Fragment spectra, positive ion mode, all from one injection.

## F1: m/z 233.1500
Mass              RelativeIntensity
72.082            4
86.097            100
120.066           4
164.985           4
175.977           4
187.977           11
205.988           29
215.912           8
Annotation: Main product ions: 120.066 C4H10NO3+, 86.097 C5H12N+, 72.082 C4H10N+. Ion C10H21N2O4+, likely [M+H]+ of C10H20N2O4; structure open. Estimated probability 0.81. tR 1.5 min.

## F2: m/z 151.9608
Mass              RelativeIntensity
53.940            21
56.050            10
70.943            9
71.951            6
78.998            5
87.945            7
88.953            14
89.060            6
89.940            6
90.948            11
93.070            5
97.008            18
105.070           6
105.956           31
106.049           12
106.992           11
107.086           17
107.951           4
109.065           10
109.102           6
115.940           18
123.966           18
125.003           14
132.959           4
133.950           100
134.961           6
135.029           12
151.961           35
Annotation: Losses from the precursor: H2O to 133.950, CO to 123.966, 2 H2O to 115.940, CH2O2 to 105.956. No confident formula. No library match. tR 1.5 min.

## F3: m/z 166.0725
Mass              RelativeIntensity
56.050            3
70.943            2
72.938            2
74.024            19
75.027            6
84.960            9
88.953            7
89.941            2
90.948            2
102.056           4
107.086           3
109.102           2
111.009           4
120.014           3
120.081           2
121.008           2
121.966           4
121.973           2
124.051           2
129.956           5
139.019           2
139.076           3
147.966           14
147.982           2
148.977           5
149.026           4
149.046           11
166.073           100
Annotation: Losses from the precursor: NH3 to 149.046. Ion C6H8N5O+, likely [M+H]+ of C6H7N5O; structure open. tR 2.6 min.

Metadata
Source: Mus musculus
Mass spectrometer: Q-Exactive
Preparation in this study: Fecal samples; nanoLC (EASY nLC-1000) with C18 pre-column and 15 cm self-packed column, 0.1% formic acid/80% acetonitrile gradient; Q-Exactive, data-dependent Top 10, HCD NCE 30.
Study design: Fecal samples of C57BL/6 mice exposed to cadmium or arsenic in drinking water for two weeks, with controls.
Run details: time: 2 weeks exposure; material: feces; medium: drinking water; method: nanoLC Q-Exactive positive DDA; strain: C57BL/6
Project: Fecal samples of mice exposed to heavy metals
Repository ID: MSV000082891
